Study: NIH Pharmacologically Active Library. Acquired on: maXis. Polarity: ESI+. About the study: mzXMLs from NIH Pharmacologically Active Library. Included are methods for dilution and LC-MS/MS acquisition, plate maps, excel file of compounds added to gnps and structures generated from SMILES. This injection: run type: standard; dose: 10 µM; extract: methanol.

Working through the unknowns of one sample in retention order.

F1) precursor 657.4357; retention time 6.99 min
mz[99.036]=13,mz[149.057]=19,mz[161.078]=25,mz[163.110]=76 <C11H15O+>,mz[173.095]=20 <C12H13O+>,mz[203.094]=25,mz[203.112]=17,mz[205.121]=16 <C13H17O2+>,mz[219.175]=34 <C15H23O+>,mz[259.167]=100 <C17H23O2+>,mz[267.122]=83 <C14H19O5+>,mz[268.121]=24,mz[285.138]=17,mz[323.185]=53 <C18H27O5+>,mz[325.185]=24 <C14H29O8+>,mz[415.164]=27,mz[471.239]=23 <C27H35O7+>,mz[527.298]=20 <C31H43O7+>
Call: Best ion formula, uncertain: C39H61O8+. This scan alone may not settle the call.
Possible structures for C39H60O8 [M+H]+ (probability): CC(C)(C)c1cc(CCC(=O)OCC(CO)(CO)COC(=O)CCc2cc(C(C)(C)C)c(O)c(C(C)(C)C)c2)cc(C(C)(C)C)c1O (24%); CC(C)(C)c1cc(CCC(=O)OCC(C)(COC(=O)CCc2cc(C(C)(C)C)c(O)c(C(C)(C)C)c2)C(O)O)cc(C(C)(C)C)c1O (11%); CC(C)(C)c1cc(CCC(=O)OCOCCCOCOC(=O)CCc2cc(C(C)(C)C)c(O)c(C(C)(C)C)c2)cc(C(C)(C)C)c1O (3%); something else (62%)

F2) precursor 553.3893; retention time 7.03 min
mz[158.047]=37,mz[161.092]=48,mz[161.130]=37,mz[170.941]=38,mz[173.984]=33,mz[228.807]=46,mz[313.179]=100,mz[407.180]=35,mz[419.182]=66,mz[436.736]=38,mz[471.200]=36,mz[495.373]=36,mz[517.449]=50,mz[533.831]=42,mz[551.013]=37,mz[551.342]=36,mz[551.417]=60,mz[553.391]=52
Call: Best ion formula, uncertain: C33H54NaO5+. This scan alone may not settle the call.

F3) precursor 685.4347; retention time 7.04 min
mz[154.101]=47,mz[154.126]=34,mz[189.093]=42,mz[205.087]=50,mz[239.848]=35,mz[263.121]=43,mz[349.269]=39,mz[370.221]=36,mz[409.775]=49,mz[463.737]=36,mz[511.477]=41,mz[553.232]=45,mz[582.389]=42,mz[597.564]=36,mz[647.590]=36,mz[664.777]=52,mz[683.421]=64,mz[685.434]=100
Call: Composition C42H63NaO4P+; not identified further. Another ion of the same compound would help confirm this. Much of the strong signal is not assigned to this ion.

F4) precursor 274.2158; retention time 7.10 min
mz[145.090]=7,mz[158.142]=7,mz[160.063]=7,mz[185.110]=8,mz[193.080]=8,mz[197.111]=7,mz[203.128]=6,mz[242.151]=8,mz[244.171]=25 <C16H22NO+ loss of C2H6>,mz[245.169]=9,mz[249.133]=9,mz[251.153]=8,mz[252.062]=7,mz[258.183]=100 <C17H24NO+ loss of CH4>,mz[259.189]=43,mz[260.123]=9,mz[260.195]=7,mz[274.216]=65 <C18H28NO+ (precursor)>
Call: Ion C18H28NO+, likely [M+H]+ of C18H27NO; structure open. This scan alone may not settle the call.
Possible structures for C18H27NO [M+H]+ (probability): 5,7-ditert-butyl-2-propan-2-yl-1,3-benzoxazole, CC(C)c1nc2cc(C(C)(C)C)cc(C(C)(C)C)c2o1 (22%); CC(C)(C)c1cc(C2=NCCC2)cc(C(C)(C)C)c1O (in silico) (10%); 4,7-ditert-butyl-5-propan-2-ylfuro[2,3-c]pyridine, CC(C)c1nc(C(C)(C)C)c2occc2c1C(C)(C)C (3%); something else (65%)

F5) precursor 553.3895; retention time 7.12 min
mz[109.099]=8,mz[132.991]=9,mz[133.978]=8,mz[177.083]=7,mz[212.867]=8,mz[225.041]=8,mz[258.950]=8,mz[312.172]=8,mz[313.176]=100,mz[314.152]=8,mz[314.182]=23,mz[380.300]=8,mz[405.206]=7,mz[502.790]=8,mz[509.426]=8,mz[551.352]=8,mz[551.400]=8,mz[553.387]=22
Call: Tentatively vitamin e succinate, Cc1c(C)c2c(c(C)c1OC(=O)CCC(=O)O)CCC(C)(CCCC(C)CCCC(C)CCCC(C)C)O2 or a related isomer (C33H54O5, [M+Na]+). This scan alone may not settle the call.
Possible structures for C33H54O5 [M+Na]+ (probability): vitamin e succinate, Cc1c(C)c2c(c(C)c1OC(=O)CCC(=O)O)CCC(C)(CCCC(C)CCCC(C)CCCC(C)C)O2 (57%); something else (43%)

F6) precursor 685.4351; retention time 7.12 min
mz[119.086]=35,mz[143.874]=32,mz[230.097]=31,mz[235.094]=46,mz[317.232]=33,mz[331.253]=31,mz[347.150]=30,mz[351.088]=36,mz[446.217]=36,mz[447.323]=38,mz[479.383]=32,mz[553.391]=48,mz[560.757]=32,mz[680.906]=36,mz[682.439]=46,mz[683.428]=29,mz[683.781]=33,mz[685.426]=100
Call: Best ion formula, uncertain: C42H63NaO4P+. Another ion of the same compound would help confirm this. Much of the strong signal is not assigned to this ion.

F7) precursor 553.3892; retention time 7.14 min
mz[89.979]=10,mz[117.963]=10,mz[144.989]=10,mz[197.049]=10,mz[239.891]=12,mz[263.192]=13,mz[264.193]=19,mz[293.178]=11,mz[298.350]=12,mz[312.172]=13,mz[313.178]=100,mz[313.273]=10 <C19H37O3+>,mz[314.182]=27,mz[512.404]=13,mz[534.323]=10,mz[550.899]=13,mz[551.347]=10,mz[553.388]=17 <C33H54NaO5+ (precursor)>
Call: Tentatively vitamin e succinate, Cc1c(C)c2c(c(C)c1OC(=O)CCC(=O)O)CCC(C)(CCCC(C)CCCC(C)CCCC(C)C)O2 or a related isomer (C33H54O5, [M+Na]+). This scan alone may not settle the call.
Possible structures for C33H54O5 [M+Na]+ (probability): vitamin e succinate, Cc1c(C)c2c(c(C)c1OC(=O)CCC(=O)O)CCC(C)(CCCC(C)CCCC(C)CCCC(C)C)O2 (56%); something else (44%)

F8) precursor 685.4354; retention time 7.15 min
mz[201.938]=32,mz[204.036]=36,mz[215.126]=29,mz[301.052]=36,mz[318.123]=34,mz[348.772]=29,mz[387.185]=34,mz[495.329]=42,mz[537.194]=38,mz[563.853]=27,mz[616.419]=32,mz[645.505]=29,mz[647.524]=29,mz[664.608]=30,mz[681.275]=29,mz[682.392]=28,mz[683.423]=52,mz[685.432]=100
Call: Composition C42H63NaO4P+; not identified further. Another ion of the same compound would help confirm this.

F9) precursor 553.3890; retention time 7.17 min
mz[140.924]=8,mz[146.074]=7,mz[156.139]=7,mz[169.076]=9,mz[217.098]=7,mz[227.121]=8,mz[235.207]=8 <C16H27O+>,mz[263.198]=26,mz[298.347]=7,mz[312.176]=14,mz[313.177]=100,mz[314.183]=53,mz[315.183]=11,mz[435.282]=7 <C27H40NaO3+>,mz[550.632]=9,mz[551.336]=19,mz[551.443]=11,mz[553.383]=45 <C33H54NaO5+ (precursor)>
Call: Tentatively vitamin e succinate, Cc1c(C)c2c(c(C)c1OC(=O)CCC(=O)O)CCC(C)(CCCC(C)CCCC(C)CCCC(C)C)O2 or a related isomer (C33H54O5, [M+Na]+). This scan alone may not settle the call.
Possible structures for C33H54O5 [M+Na]+ (probability): vitamin e succinate, Cc1c(C)c2c(c(C)c1OC(=O)CCC(=O)O)CCC(C)(CCCC(C)CCCC(C)CCCC(C)C)O2 (55%); something else (45%)

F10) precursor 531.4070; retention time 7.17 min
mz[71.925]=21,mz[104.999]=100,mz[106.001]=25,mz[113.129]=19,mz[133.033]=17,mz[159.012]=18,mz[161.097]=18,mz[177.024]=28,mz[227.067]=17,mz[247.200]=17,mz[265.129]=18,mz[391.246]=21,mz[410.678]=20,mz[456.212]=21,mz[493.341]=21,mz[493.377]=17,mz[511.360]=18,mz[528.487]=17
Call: Best ion formula, uncertain: C30H59O5S+. Much of the strong signal is not assigned to this ion.

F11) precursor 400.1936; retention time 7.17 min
mz[196.111]=21 <C14H14N+>,mz[197.122]=23,mz[240.100]=16 <C15H14NO2+>,mz[250.119]=41,mz[251.130]=18,mz[252.132]=26,mz[268.131]=24 <C17H18NO2+>,mz[278.116]=64 <C18H16NO2+>,mz[281.100]=17 <C18H17OS+>,mz[296.127]=92,mz[297.130]=40,mz[330.110]=22,mz[331.113]=22,mz[338.173]=53,mz[340.131]=23,mz[358.145]=100 <C20H24NO3S+ loss of C3H6>,mz[360.143]=23,mz[400.188]=29
Call: Likely CCCOC(=O)c1c(-c2ccccc2)nc(CC)c(C(=O)SCC)c1CCC (C23H29NO3S, [M+H]+). Likely class: Pyridines and derivatives.
Possible structures (probability): CCCOC(=O)c1c(-c2ccccc2)nc(CC)c(C(=O)SCC)c1CCC as [M+H]+ (79%); CCCOC(=O)c1c(CC)c(C(=O)SCC)c(CC)[n+](C)c1-c1ccccc1 as [M]+ (6%); something else (15%)

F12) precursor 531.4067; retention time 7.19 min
mz[76.958]=16,mz[86.014]=10,mz[104.999]=100 <C3H5O2S+>,mz[107.999]=13,mz[111.116]=11 <C8H15+>,mz[115.019]=11,mz[121.117]=12,mz[133.102]=12 <C10H13+>,mz[140.075]=14,mz[149.114]=11,mz[159.005]=11,mz[177.019]=18,mz[177.152]=12,mz[199.063]=10 <C6H15O5S+>,mz[342.195]=11,mz[345.228]=12,mz[430.305]=12,mz[531.403]=15 <C30H59O5S+ (precursor)>
Call: Best ion formula, uncertain: C30H59O5S+. This scan alone may not settle the call.
Possible structures for C30H58O5S [M+H]+ (probability): Didodecyl 3,3'-sulphinylbispropionate, CCCCCCCCCCCCOC(=O)CC[S+]([O-])CCC(=O)OCCCCCCCCCCCC (30%); something else (70%)

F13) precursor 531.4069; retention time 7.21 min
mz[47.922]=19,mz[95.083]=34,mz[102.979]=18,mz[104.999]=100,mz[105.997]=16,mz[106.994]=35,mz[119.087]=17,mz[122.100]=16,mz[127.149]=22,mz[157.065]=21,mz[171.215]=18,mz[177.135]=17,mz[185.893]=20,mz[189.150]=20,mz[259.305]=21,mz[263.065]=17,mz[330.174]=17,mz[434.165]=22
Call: [M+H]+ of C30H58O5S; probably Didodecyl 3,3'-sulphinylbispropionate, CCCCCCCCCCCCOC(=O)CC[S+]([O-])CCC(=O)OCCCCCCCCCCCC or a near isomer. Much of the strong signal is not assigned to this ion.

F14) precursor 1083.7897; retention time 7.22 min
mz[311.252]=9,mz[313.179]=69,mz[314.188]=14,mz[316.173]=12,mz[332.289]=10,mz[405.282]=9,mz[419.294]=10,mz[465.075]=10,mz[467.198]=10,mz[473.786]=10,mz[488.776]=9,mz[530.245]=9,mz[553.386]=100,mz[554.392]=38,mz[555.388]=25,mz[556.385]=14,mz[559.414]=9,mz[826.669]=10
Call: Best ion formula, uncertain: C66H108NaO10+. Another ion of the same compound would help confirm this. Much of the strong signal is not assigned to this ion.

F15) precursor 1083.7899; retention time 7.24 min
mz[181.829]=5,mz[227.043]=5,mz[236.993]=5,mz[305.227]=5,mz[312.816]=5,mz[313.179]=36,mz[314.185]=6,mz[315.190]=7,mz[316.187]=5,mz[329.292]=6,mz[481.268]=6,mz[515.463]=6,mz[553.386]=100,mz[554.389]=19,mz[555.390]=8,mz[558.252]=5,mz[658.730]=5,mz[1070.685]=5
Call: Best ion formula, uncertain: C66H108NaO10+. Another ion of the same compound would help confirm this. Much of the strong signal is not assigned to this ion.

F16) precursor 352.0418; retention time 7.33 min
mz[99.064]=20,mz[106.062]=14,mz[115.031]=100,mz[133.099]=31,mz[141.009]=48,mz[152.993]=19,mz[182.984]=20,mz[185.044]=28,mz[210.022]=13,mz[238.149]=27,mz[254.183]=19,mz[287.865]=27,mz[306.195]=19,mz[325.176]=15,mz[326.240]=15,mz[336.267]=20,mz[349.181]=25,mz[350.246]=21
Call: Meloxicam, Cc1cnc(NC(=O)C2=C(O)c3ccccc3S(=O)(=O)N2C)s1 or a close isomer (C14H13N3O4S2, [M+H]+).

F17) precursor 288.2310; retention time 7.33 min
mz[202.119]=3,mz[216.140]=3,mz[217.147]=6,mz[230.152]=11 <C15H20NO+ loss of C4H10>,mz[231.156]=5,mz[232.168]=7 <C15H22NO+ loss of C4H8>,mz[242.147]=5,mz[244.169]=3,mz[245.181]=3,mz[256.166]=3,mz[257.177]=7,mz[258.185]=27 <C17H24NO+ loss of C2H6>,mz[259.185]=4,mz[263.150]=7,mz[272.198]=96 <C18H26NO+ loss of CH4>,mz[273.206]=39,mz[274.209]=6,mz[288.230]=100 <C19H30NO+ (precursor)>
Call: Ion C19H30NO+, likely [M+H]+ of C19H29NO; structure open.
Possible structures for C19H29NO [M+H]+ (probability): CC(C)(C)c1cc(C(C)(C)C)c2oc(C(C)(C)C)nc2c1 (in silico) (9%); CC(C)(C)c1cc2c(c(C(C)(C)C)n1)OCC21CCCC1 (4%); something else (87%)

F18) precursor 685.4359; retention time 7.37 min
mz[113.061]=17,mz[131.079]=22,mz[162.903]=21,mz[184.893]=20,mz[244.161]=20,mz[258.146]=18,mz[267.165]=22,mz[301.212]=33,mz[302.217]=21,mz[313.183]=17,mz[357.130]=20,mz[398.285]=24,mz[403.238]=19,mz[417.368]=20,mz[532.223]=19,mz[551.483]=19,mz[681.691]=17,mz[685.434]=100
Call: Composition C42H63NaO4P+; not identified further. Another ion of the same compound would help confirm this.

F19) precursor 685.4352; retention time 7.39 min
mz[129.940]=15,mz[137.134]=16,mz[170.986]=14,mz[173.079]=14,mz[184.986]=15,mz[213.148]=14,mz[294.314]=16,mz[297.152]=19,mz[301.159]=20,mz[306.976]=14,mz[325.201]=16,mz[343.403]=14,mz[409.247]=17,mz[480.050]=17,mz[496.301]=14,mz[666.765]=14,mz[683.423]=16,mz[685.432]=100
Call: Composition C42H63NaO4P+; not identified further. Another ion of the same compound would help confirm this.

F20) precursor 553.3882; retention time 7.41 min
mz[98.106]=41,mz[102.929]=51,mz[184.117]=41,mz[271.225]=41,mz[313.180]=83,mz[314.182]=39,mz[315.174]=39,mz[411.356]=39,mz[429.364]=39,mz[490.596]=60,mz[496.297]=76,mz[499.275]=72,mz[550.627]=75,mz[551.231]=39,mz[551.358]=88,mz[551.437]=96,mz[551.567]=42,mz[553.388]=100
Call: Best ion formula, uncertain: C33H54NaO5+. This scan alone may not settle the call. Much of the strong signal is not assigned to this ion.

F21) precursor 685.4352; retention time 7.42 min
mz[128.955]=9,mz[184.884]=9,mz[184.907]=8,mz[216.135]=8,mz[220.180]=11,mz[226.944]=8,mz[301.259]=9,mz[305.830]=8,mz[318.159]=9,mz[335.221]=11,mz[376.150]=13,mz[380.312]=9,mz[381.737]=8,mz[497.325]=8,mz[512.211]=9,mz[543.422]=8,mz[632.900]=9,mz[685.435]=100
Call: Composition C42H63NaO4P+; not identified further. Another ion of the same compound would help confirm this.

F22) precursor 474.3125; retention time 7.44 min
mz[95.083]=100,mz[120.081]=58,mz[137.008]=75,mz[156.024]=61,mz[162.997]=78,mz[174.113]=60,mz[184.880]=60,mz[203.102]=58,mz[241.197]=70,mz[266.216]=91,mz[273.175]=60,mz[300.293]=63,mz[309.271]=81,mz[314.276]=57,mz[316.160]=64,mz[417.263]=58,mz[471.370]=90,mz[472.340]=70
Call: Best ion formula, uncertain: C28H45NO3P+. This scan alone may not settle the call. Much of the strong signal is not assigned to this ion.

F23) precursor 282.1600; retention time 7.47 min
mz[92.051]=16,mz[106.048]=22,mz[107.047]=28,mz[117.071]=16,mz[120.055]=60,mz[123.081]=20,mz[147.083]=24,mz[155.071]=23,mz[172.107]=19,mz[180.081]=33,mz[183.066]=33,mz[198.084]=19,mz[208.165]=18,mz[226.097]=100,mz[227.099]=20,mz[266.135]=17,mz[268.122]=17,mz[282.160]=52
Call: Best ion formula, uncertain: C17H20N3O+.

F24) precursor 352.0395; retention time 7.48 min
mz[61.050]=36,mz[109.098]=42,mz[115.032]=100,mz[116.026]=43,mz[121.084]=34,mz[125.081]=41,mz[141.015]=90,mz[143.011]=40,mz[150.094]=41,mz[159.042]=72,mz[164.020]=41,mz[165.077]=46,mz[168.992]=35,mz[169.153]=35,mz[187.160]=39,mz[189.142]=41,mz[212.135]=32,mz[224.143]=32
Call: Tentatively Meloxicam, Cc1cnc(NC(=O)C2=C(O)c3ccccc3S(=O)(=O)N2C)s1 (C14H13N3O4S2, [M+H]+).

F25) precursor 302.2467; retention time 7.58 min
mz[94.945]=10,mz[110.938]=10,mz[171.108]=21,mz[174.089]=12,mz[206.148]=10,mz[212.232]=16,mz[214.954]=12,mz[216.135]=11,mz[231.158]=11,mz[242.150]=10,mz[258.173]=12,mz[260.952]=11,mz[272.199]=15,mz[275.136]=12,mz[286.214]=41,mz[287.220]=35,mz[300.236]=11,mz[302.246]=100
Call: Best ion formula, uncertain: C20H32NO+. This scan alone may not settle the call.
